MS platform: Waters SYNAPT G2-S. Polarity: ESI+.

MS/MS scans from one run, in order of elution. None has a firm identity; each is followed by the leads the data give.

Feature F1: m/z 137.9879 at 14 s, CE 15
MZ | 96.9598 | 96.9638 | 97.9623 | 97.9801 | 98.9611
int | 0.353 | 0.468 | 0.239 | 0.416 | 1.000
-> Likely inorganic or metal-containing ion.

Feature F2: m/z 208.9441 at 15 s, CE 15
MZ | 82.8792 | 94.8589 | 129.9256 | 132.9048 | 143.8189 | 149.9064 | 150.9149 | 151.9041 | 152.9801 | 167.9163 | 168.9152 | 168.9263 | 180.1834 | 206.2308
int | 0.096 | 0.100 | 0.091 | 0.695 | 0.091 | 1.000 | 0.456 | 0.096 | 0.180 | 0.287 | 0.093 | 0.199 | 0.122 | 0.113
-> Likely inorganic or metal-containing ion.

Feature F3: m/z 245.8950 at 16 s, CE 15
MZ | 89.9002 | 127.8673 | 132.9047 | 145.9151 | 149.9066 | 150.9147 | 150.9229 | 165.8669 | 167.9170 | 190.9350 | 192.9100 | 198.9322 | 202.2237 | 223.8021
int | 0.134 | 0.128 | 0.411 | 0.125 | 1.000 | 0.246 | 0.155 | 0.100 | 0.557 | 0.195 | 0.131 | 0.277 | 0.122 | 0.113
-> Likely inorganic or metal-containing ion. This scan alone may not settle the call.

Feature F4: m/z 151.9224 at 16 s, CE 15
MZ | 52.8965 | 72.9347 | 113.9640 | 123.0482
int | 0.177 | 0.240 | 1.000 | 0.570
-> Likely inorganic or metal-containing ion. This scan alone may not settle the call.

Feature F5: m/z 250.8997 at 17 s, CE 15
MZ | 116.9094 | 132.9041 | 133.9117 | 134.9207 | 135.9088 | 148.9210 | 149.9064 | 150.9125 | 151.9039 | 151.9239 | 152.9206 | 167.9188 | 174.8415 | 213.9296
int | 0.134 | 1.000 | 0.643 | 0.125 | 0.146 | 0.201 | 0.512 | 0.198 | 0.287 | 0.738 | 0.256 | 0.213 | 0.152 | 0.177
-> Likely inorganic or metal-containing ion. This scan alone may not settle the call.

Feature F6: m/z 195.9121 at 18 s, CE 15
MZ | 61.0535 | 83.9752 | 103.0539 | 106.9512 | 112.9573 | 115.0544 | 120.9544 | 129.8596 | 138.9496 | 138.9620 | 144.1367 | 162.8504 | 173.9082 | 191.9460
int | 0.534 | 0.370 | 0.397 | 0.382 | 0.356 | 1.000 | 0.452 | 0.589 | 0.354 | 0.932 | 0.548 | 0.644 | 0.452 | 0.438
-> No confident formula. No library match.

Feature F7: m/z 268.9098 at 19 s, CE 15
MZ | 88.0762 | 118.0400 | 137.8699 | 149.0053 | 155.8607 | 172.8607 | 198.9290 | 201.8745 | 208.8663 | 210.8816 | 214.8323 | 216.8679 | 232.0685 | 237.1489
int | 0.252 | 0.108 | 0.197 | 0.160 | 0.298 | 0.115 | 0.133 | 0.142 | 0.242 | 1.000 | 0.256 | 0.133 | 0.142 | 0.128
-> No confident formula. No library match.

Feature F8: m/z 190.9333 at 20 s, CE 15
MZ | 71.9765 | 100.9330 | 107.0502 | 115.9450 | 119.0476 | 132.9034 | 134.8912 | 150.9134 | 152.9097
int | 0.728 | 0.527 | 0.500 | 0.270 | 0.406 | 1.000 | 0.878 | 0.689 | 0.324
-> Likely inorganic or metal-containing ion. This scan alone may not settle the call.
